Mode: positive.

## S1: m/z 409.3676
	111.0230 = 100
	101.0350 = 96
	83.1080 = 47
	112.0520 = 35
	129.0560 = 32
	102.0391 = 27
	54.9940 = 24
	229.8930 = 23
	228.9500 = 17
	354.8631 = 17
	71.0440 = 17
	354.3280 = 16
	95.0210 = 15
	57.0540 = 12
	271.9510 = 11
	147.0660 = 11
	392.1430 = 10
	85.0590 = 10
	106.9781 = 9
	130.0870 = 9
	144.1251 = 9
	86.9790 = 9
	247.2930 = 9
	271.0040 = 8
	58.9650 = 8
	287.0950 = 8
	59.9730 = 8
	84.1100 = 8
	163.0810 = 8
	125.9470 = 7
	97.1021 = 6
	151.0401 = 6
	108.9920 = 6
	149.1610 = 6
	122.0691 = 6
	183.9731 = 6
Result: No formula scored well. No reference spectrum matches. Retention time: 23.6 min.

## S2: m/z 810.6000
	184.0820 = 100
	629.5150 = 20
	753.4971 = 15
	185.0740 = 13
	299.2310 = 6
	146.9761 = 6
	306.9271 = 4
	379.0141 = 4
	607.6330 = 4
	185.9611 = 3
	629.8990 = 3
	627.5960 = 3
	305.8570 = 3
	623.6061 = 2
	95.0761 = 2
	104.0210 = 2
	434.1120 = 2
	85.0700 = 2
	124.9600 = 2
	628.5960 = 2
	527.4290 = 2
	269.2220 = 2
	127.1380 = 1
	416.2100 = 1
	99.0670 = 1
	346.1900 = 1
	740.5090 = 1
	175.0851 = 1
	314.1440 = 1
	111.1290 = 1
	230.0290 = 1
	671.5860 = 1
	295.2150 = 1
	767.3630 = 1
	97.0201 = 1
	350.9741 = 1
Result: Ion formula probably C46H85NO8P+. Retention time: 23.6 min.

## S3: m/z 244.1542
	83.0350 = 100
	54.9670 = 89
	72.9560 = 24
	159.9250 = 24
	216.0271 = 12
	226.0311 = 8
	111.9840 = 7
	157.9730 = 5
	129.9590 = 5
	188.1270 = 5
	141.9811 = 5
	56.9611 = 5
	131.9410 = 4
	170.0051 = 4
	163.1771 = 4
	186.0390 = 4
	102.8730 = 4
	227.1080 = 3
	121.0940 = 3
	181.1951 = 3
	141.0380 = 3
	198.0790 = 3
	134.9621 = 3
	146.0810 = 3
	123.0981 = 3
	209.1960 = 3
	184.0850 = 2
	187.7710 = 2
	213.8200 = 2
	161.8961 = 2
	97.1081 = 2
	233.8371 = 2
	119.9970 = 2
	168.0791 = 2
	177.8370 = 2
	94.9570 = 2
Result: Ion formula probably C12H22NO4+. Some main peaks are unassigned, so the spectrum may be mixed. Retention time: 23.6 min.

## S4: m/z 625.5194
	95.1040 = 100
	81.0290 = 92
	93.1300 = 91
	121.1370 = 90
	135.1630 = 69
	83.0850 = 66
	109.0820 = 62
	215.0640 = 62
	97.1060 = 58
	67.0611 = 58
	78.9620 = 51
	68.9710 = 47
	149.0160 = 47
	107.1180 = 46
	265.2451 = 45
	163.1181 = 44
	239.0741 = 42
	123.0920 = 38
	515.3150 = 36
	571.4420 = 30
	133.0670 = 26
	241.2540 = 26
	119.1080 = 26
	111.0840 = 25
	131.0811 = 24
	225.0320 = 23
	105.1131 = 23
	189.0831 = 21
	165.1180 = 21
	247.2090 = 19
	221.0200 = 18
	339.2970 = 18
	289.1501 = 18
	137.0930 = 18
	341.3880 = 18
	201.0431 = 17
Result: Ion formula probably C41H69O4+. This scan alone may not settle the call. Some main peaks are unassigned, so the spectrum may be mixed. Retention time: 23.6 min.

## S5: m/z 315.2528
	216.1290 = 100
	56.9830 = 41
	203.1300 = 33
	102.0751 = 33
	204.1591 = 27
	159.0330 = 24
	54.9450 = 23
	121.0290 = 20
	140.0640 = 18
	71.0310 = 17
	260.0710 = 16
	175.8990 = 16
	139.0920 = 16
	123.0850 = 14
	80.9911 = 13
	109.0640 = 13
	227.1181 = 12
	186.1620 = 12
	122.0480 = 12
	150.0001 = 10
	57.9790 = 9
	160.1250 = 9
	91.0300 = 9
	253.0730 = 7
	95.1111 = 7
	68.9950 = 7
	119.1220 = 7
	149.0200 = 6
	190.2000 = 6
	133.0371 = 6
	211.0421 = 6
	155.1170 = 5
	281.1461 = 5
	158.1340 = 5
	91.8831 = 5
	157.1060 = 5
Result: Ion formula probably C18H35O4+. Some main peaks are unassigned, so the spectrum may be mixed. Retention time: 23.6 min.

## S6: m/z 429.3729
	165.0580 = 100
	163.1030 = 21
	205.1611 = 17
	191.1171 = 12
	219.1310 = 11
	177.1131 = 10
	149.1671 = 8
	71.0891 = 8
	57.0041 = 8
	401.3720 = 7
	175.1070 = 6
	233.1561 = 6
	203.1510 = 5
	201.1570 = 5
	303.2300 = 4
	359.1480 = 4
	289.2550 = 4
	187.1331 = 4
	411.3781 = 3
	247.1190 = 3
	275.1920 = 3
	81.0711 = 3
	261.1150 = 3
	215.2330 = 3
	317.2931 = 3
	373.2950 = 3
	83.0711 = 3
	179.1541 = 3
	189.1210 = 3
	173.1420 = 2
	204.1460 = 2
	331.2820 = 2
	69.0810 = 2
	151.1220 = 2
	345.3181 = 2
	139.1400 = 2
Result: The ion is C29H49O2+. This scan alone may not settle the call. Some main peaks are unassigned, so the spectrum may be mixed. Retention time: 23.6 min.

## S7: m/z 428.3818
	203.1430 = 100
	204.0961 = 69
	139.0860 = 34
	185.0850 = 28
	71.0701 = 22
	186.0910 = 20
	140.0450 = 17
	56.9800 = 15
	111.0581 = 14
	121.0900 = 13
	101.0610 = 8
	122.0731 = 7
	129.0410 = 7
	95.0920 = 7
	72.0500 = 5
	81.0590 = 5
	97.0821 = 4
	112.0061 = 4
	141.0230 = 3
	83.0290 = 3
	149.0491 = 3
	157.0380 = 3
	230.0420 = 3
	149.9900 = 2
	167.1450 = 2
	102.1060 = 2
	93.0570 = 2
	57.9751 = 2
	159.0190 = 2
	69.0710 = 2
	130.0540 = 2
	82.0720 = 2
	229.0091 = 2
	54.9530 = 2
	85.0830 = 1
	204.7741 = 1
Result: No formula scored well. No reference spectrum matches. Retention time: 23.6 min.

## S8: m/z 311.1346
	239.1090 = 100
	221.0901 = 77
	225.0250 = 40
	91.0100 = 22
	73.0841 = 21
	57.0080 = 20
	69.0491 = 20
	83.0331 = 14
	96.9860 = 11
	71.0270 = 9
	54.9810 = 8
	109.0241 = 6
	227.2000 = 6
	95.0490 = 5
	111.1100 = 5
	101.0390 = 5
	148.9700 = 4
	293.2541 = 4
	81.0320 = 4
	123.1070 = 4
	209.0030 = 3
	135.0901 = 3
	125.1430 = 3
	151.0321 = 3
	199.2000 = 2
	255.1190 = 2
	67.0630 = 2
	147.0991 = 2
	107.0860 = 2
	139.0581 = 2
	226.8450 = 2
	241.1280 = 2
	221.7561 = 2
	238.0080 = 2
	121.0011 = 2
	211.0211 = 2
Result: Reads as siloxane background ion. This scan alone may not settle the call. Estimated probability 0.93. Retention time: 23.6 min.

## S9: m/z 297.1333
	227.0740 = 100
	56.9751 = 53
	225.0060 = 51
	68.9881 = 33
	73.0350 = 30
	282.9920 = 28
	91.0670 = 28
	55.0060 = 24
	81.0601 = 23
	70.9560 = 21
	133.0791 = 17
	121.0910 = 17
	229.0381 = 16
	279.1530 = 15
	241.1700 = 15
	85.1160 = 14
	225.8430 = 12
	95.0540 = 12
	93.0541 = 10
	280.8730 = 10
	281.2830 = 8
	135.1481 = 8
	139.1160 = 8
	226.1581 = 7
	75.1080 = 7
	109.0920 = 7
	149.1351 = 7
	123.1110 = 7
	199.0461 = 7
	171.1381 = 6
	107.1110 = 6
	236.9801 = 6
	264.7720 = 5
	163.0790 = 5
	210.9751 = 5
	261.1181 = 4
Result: No formula scored well. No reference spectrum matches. Retention time: 23.6 min.

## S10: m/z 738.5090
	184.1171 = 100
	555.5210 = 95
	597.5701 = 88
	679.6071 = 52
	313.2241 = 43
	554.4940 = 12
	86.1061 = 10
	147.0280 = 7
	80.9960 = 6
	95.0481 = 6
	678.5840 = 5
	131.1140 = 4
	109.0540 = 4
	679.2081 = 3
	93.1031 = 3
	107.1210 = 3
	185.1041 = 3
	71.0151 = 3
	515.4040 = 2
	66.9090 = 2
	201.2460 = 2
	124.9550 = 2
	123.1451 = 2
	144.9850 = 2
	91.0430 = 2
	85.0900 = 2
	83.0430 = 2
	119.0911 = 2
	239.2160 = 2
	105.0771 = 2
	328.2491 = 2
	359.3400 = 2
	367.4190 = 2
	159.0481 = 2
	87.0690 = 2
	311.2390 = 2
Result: Ion formula probably C41H73NO8P+. This scan alone may not settle the call. Some main peaks are unassigned, so the spectrum may be mixed. Retention time: 23.6 min.

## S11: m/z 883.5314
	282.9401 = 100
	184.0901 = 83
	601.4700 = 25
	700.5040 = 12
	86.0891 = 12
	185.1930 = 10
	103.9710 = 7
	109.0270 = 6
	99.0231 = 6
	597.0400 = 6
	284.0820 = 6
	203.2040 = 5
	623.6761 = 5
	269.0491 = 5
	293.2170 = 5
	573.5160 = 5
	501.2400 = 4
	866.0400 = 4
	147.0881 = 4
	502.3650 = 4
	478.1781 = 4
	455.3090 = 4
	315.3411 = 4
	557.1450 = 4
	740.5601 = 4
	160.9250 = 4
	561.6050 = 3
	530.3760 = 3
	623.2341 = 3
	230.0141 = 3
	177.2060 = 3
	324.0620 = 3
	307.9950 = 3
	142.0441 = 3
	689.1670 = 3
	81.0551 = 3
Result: Ion formula probably C45H81NaO13P+. Another ion of the same compound would help confirm this. Retention time: 23.6 min.

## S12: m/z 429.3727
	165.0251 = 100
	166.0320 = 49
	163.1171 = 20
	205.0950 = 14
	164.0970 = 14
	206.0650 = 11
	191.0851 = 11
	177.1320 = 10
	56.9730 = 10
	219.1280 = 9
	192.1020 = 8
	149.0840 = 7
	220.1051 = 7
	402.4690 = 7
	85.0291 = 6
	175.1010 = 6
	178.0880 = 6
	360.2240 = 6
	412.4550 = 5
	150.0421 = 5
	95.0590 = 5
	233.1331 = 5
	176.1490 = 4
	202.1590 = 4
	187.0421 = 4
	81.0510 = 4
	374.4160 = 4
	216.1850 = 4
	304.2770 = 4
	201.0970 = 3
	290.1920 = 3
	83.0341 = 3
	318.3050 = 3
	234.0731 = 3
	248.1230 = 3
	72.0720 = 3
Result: The ion is C29H49O2+. This scan alone may not settle the call. Some main peaks are unassigned, so the spectrum may be mixed. Retention time: 23.6 min.

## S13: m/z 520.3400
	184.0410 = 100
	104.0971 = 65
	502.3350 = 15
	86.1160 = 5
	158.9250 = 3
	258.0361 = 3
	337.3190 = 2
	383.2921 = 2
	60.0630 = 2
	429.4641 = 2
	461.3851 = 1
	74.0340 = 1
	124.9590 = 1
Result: Ion formula probably C26H51NO7P+. This scan alone may not settle the call. Retention time: 23.6 min.

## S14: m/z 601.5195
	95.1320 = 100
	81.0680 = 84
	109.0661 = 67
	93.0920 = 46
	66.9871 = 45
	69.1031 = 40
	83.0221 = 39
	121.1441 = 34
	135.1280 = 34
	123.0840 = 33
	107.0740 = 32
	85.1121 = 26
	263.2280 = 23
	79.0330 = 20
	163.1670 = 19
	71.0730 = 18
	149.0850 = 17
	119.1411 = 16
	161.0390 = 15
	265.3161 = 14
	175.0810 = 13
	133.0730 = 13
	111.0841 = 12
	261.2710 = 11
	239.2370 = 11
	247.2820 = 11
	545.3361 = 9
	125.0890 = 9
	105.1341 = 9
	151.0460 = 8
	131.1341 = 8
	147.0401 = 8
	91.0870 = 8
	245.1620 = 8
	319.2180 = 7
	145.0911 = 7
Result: Ion formula probably C39H69O4+. Retention time: 23.6 min.

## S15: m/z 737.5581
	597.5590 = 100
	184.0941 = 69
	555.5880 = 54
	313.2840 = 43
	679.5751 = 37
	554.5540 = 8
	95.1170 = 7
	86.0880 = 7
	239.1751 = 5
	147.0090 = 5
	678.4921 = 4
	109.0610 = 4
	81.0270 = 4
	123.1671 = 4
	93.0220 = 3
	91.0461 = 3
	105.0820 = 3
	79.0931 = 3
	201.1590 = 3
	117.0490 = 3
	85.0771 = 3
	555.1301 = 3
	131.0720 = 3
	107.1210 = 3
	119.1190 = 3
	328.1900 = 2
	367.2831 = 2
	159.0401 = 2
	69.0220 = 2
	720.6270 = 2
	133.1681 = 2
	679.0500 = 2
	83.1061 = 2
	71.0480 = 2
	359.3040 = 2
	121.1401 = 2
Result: Ion C40H79N2NaO6P+, likely [M+Na]+ of C40H79N2O6P; structure open. This scan alone may not settle the call. Estimated probability 0.86. Retention time: 23.6 min.
Peaks: 313.2840 = C18H37N2O2+; 239.1751 = C13H23N2O2+; 184.0941 = C7H15NNaO3+; 109.0610 = C2H9N2O3+

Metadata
Organism: Homo sapiens
Instrument: Orbitrap Eclipse
Preparation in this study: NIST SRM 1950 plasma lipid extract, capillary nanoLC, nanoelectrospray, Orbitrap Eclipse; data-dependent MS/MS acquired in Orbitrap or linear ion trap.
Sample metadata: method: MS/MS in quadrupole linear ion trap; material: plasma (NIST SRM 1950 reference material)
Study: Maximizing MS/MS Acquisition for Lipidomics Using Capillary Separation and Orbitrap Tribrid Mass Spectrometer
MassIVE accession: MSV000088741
